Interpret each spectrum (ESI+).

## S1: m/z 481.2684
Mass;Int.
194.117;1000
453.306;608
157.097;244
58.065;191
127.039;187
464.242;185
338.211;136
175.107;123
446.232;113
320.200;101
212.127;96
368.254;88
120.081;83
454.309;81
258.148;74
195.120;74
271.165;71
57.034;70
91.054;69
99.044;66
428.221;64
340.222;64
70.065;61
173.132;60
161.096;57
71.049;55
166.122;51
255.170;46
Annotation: Ion C28H37N2O5+, likely [M+NH4]+ of C28H33NO5; structure open. Retention time: 353 s.
Ranked candidates for C28H33NO5 [M+NH4]+: CC1=CCC(=O)OC23C(=O)NC(Cc4ccccc4)C2C(C)C2(C)OC2C3C=CCC(C)C1=O 15%; Arundisin F, CC1=CCOC(=O)OC23C(=O)NC(Cc4ccccc4)C2C(C)C(C)=CC3C=CCC(C)C1=O 4%; none of these 81%
Annotated peaks: m/z 464.242 C28H34NO5+ (NH3 lost); m/z 446.232 C28H32NO4+ (H2O + NH3 lost); m/z 428.221 C28H30NO3+ (2 H2O + NH3 lost); m/z 338.211 C22H28NO2+; m/z 320.200 C22H26NO+; m/z 271.165 C13H23N2O4+; m/z 258.148 C16H20NO2+; m/z 255.170 C13H23N2O3+; m/z 212.127 C11H18NO3+; m/z 194.117 C11H16NO2+; m/z 175.107 C7H15N2O3+; m/z 173.132 C13H17+; m/z 166.122 C10H16NO+; m/z 161.096 C11H13O+; m/z 157.097 C7H13N2O2+; m/z 127.039 C6H7O3+; m/z 120.081 C8H10N+; m/z 99.044 C5H7O2+; m/z 91.054 C7H7+; m/z 71.049 C4H7O+; m/z 70.065 C4H8N+; m/z 58.065 C3H8N+; m/z 57.034 C3H5O+

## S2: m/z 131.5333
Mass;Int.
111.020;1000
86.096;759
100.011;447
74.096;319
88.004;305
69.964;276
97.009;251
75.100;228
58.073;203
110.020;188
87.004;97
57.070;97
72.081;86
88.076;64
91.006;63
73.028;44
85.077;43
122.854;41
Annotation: No annotation. Retention time: 721 s.

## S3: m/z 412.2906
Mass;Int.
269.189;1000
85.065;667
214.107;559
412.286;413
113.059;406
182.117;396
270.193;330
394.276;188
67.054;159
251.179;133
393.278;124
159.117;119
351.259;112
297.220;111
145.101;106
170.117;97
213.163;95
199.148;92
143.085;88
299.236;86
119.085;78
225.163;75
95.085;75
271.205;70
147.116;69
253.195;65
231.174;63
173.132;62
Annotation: Low-mass fragments fit 173.132 C13H17+, 170.117 C9H16NO2+, 159.117 C12H15+, 147.116 C11H15+, 145.101 C11H13+, 143.085 C11H11+, 119.085 C9H11+, 113.059 C6H9O2+, 95.085 C7H11+, 85.065 C5H9O+, 67.054 C5H7+. Retention time: 377 s.

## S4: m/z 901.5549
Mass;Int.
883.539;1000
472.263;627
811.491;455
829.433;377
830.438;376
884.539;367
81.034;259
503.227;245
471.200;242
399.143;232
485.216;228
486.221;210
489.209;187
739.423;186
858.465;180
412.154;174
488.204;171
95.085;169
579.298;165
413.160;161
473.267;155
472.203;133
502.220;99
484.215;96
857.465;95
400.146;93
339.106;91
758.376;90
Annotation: Low-mass fragments fit 95.085 C7H11+, 81.034 C5H5O+. Retention time: 653 s.

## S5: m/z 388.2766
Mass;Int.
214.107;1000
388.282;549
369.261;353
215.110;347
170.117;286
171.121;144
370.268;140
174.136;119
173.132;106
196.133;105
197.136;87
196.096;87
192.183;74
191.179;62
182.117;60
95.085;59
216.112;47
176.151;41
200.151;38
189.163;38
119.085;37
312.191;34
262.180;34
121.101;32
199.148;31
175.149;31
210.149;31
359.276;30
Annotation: Low-mass fragments fit 173.132 C13H17+, 170.117 C9H16NO2+, 95.085 C7H11+. Retention time: 511 s.

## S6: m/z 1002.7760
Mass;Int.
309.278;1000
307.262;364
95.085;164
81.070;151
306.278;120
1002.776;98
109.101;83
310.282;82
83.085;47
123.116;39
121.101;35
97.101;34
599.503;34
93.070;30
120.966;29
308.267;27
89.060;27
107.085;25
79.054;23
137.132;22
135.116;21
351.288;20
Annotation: Low-mass fragments fit 109.101 C8H13+, 95.085 C7H11+, 81.070 C6H9+. Retention time: 691 s.

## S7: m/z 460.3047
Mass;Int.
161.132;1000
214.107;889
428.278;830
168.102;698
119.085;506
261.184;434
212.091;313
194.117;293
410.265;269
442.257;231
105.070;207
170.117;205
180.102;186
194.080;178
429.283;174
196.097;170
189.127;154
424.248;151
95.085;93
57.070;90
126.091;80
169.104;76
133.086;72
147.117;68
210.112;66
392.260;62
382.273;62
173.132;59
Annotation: Ion C27H42NO5+, likely [M+H]+ of C27H41NO5; structure open. Retention time: 612 s.
Annotated peaks: m/z 428.278 C26H38NO4+ (CH4O lost); m/z 382.273 C25H36NO2+ (C2H6O3 lost); m/z 261.184 C17H25O2+; m/z 214.107 C10H16NO4+; m/z 212.091 C10H14NO4+; m/z 210.112 C11H16NO3+; m/z 196.097 C10H14NO3+; m/z 194.117 C11H16NO2+; m/z 194.080 C10H12NO3+; m/z 189.127 C13H17O+; m/z 180.102 C10H14NO2+; m/z 173.132 C13H17+; m/z 170.117 C9H16NO2+; m/z 168.102 C9H14NO2+; m/z 161.132 C12H17+; m/z 147.117 C11H15+; m/z 126.091 C7H12NO+; m/z 119.085 C9H11+; m/z 105.070 C8H9+; m/z 95.085 C7H11+; m/z 57.070 C4H9+

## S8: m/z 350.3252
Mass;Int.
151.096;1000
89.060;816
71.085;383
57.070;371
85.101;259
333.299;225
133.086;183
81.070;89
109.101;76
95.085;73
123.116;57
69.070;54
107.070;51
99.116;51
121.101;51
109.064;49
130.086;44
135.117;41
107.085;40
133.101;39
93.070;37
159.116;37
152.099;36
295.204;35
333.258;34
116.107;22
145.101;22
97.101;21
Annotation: Tentatively 2-[2-(2-tridecoxyethoxy)ethoxy]ethanol, CCCCCCCCCCCCCOCCOCCOCCO or a related isomer (C19H40O4, [M+NH4]+). Likely class: Organooxygen compounds. Retention time: 449 s.
Ranked candidates for C19H40O4 [M+NH4]+: 2-[2-(2-tridecoxyethoxy)ethoxy]ethanol, CCCCCCCCCCCCCOCCOCCOCCO 56%; 2-[2-[2-(11-methyldodecoxy)ethoxy]ethoxy]ethanol, CC(C)CCCCCCCCCCOCCOCCOCCO 7%; none of these 37%
Annotated peaks: m/z 333.299 C19H41O4+ (NH3 lost); m/z 151.096 C6H15O4+; m/z 135.117 C10H15+; m/z 123.116 C9H15+; m/z 121.101 C9H13+; m/z 109.101 C8H13+; m/z 109.064 C7H9O+; m/z 107.070 C4H11O3+; m/z 99.116 C7H15+; m/z 95.085 C7H11+; m/z 85.101 C6H13+; m/z 81.070 C6H9+; m/z 71.085 C5H11+; m/z 69.070 C5H9+; m/z 57.070 C4H9+

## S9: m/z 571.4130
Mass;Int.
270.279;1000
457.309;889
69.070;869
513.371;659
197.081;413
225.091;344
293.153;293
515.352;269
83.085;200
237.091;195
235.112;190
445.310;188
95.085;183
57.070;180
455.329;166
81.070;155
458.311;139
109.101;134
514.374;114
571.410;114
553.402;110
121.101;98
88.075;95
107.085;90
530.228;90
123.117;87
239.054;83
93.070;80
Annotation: Mass differences fit H2O to 553.402, C4H8 to 515.352. Low-mass fragments fit 123.117 C9H15+, 121.101 C9H13+, 109.101 C8H13+, 107.085 C8H11+, 95.085 C7H11+, 93.070 C7H9+, 88.075 C4H10NO+, 83.085 C6H11+, 81.070 C6H9+, 69.070 C5H9+, 57.070 C4H9+. Candidate ion formulas, none certain: C31H59N2O5S+ 0.29. Retention time: 564 s.

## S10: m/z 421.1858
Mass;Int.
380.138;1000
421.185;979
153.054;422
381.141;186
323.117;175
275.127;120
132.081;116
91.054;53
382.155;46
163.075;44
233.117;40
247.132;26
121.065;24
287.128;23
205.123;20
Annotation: Ion C22H29O8+, likely [M+H]+ of C22H28O8; structure open. Retention time: 651 s.

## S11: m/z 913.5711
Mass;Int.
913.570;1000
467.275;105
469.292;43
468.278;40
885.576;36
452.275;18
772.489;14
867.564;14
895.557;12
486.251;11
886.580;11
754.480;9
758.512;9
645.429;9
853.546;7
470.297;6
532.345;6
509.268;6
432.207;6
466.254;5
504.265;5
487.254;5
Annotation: Mass differences fit CO to 885.576, CH2O2 to 867.564. Retention time: 377 s.

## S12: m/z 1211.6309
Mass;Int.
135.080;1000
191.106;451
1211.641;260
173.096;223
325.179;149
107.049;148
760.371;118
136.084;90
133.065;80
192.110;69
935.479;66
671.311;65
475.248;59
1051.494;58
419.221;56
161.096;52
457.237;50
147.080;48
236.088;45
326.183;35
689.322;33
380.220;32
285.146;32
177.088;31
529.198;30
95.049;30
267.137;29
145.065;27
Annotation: Low-mass fragments fit 135.080 C9H11O+, 107.049 C7H7O+. Retention time: 532 s.

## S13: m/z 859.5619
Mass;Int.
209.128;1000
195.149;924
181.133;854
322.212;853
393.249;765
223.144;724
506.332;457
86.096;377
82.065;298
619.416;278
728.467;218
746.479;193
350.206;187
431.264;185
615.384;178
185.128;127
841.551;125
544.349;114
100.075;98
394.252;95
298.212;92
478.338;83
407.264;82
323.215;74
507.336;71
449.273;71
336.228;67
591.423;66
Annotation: Mass differences fit H2O to 841.551. Low-mass fragments fit 100.075 C5H10NO+, 86.096 C5H12N+, 82.065 C5H8N+. Often a marker: 86.096 (leucine or isoleucine immonium); isomers are possible. Retention time: 361 s.

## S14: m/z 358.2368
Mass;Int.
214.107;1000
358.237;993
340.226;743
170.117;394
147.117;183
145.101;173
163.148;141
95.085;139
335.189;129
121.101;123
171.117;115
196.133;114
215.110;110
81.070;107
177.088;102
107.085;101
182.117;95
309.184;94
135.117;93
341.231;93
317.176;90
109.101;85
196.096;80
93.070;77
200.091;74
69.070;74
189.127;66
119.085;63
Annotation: Best ion formula, uncertain: C22H32NO3+. Possibly formed in the source. Retention time: 390 s.
Annotated peaks: m/z 358.237 precursor; m/z 340.226 C22H30NO2+ (H2O lost); m/z 309.184 C21H25O2+ (CH7NO lost); m/z 196.133 C11H18NO2+; m/z 196.096 C10H14NO3+; m/z 189.127 C13H17O+; m/z 182.117 C10H16NO2+; m/z 171.117 C13H15+; m/z 170.117 C9H16NO2+; m/z 163.148 C12H19+; m/z 147.117 C11H15+; m/z 145.101 C11H13+; m/z 135.117 C10H15+; m/z 121.101 C9H13+; m/z 119.085 C9H11+; m/z 109.101 C8H13+; m/z 107.085 C8H11+; m/z 95.085 C7H11+; m/z 93.070 C7H9+; m/z 81.070 C6H9+; m/z 69.070 C5H9+

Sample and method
Source: Alternaria
MS platform: Q Exactive
Study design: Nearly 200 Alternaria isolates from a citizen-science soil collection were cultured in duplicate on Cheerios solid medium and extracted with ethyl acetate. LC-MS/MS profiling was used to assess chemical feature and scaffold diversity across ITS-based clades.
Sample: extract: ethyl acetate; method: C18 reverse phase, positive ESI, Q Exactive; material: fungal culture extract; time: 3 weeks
Study: Chemical and Genetic Fungal Diversity
